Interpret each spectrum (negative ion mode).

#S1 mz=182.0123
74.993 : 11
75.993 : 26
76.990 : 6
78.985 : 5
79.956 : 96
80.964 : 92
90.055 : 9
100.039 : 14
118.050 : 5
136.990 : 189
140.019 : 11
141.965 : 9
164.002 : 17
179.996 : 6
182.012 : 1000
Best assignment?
Precursor loses CH3NO to 136.990. Candidate ion formulas, none certain: C4H8NO5S- 0.81. If right, neutral C4H9NO5S, [M-H]-. If C4H8NO5S-: main product ions: 136.990 C3H5O4S-, 100.039 C4H6NO2-, 90.055 C3H8NO2-, 80.964 HO3S-. Elutes at 8.7 min. CE 35.

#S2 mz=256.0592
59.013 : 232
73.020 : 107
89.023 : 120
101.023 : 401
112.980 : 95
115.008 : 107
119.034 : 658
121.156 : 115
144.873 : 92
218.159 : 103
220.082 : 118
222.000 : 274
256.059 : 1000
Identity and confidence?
Ion formula C8H15ClNO6-; adduct and structure open. Elutes at 8.8 min. CE 35.
Peaks:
59.013 C2H3O2-
89.023 C3H5O3-
101.023 C4H5O3-
119.034 C4H7O4-
256.059 C8H15ClNO6- (precursor)
Ranked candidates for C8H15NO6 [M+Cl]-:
30% N-acetylglucosamine, CC(=O)NC1C(O)OC(CO)C(O)C1O
10% N-Acetyl-D-Mannosamine, CC(=O)NC(C=O)C(O)C(O)C(O)CO
8% N-Acetyl-glucopyranosylamine, CC(=O)NC1OC(CO)C(O)C(O)C1O
4% CC(=O)NC(C(O)C=O)C(O)C(O)CO
3% CC(=O)NC1C(O)OC(C(O)CO)C1O (in silico)
45% something else

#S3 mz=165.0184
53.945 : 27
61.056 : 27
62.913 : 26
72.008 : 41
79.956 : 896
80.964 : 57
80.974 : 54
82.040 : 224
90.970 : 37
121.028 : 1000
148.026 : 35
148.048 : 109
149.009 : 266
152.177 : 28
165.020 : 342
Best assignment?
Precursor loses CO2 to 121.028. Fragments with one fitting formula: 82.040 C3H4N3-. Elutes at 8.8 min. CE 35.

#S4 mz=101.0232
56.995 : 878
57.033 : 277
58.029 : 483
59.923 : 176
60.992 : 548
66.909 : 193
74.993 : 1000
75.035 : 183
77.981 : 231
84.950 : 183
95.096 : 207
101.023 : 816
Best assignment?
Tentative composition C4H5O3-. The spectrum may be mixed. Elutes at 8.9 min. CE 35.

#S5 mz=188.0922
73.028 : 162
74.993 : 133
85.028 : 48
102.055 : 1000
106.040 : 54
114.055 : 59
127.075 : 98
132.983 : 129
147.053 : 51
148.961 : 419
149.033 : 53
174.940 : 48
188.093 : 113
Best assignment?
C8H14NO4-; most likely C8H15NO4 as [M-H]-. No structure assigned. Likely class: Carboxylic acids and derivatives. Elutes at 9.0 min. CE 35.
Peaks:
73.028 C3H5O2-
85.028 C4H5O2-
102.055 C4H8NO2- loss of C4H6O2
114.055 C5H8NO2- loss of C3H6O2
127.075 C7H11O2- loss of CH3NO2
188.093 C8H14NO4- (precursor)

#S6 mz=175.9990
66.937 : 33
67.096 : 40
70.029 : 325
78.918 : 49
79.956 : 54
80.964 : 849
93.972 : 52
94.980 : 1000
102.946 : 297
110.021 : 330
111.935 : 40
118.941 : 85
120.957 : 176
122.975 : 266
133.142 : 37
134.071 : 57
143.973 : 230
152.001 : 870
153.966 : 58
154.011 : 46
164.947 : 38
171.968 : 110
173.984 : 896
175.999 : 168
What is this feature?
Reads as inorganic or metal-containing ion. Elutes at 9.1 min. CE 35.

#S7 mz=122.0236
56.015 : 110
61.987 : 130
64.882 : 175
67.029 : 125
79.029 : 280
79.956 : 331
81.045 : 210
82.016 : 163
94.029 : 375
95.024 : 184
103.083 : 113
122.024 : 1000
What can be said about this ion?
Tentative composition C6H4NO2-. Elutes at 9.2 min. CE 35.

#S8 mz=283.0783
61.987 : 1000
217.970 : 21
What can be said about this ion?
Candidate ion formulas, none certain: C8H15N2O9- 0.66. Elutes at 9.2 min. CE 35.

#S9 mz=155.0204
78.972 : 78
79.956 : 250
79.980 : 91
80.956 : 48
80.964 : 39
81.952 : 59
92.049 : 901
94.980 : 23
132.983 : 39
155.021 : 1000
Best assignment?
Reads as inorganic or metal-containing ion. Elutes at 9.2 min. CE 35.

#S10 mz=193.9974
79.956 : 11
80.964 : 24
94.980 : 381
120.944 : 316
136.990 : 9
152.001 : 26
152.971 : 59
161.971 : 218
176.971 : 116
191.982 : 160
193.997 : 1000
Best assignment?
Reads as inorganic or metal-containing ion. Elutes at 9.2 min. CE 35.

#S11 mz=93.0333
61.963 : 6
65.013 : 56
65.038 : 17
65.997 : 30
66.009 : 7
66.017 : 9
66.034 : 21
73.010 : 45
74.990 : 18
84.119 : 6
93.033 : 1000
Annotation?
Precursor loses CO to 65.038. Fragments with one fitting formula: 65.038 C5H5-. Elutes at 9.2 min. CE 35.

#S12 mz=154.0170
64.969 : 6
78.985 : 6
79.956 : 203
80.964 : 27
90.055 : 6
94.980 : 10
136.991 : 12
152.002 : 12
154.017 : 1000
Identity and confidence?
Reads as inorganic or metal-containing ion. Elutes at 9.2 min. CE 35.

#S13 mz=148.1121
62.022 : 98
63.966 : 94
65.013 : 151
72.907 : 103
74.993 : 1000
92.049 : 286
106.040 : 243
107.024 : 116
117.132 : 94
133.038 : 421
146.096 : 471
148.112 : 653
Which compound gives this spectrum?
Precursor loses C4H8 to 92.049. Fragments with one fitting formula: 146.096 C10H12N-, 92.049 C6H6N-. Elutes at 9.3 min. CE 35.

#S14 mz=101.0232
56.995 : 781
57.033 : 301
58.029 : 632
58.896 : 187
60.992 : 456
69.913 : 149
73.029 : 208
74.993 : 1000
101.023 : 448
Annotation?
Tentative composition C4H5O3-. The spectrum may be mixed. Elutes at 9.5 min. CE 35.

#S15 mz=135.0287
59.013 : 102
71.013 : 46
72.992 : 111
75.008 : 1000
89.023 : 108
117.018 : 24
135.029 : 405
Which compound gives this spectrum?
Precursor loses CH2O2 to 89.023, C2H4O2 to 75.008. Fragments with one fitting formula: 89.023 C3H5O3-, 75.008 C2H3O3-, 72.992 C2HO3-, 59.013 C2H3O2-. Elutes at 9.6 min. CE 35.

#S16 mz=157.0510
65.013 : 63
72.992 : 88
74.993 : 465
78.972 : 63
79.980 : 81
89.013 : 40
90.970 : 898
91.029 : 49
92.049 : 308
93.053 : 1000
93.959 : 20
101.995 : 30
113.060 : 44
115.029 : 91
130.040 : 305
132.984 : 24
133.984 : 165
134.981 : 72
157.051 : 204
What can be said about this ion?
Fragments with one fitting formula: 130.040 C7H4N3-, 92.049 C6H6N-, 72.992 C2HO3-. The spectrum may be mixed. Elutes at 9.8 min. CE 35.

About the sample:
Mass spectrometer: Q Exactive
This injection: method: HILIC negative mode DDA; material: standard mix of compounds in water; run type: standard; sample source: Standards; chromatography: HILIC; SeQuant ZIC- pHILIC (150 x 2.1mm,5um)
Dataset: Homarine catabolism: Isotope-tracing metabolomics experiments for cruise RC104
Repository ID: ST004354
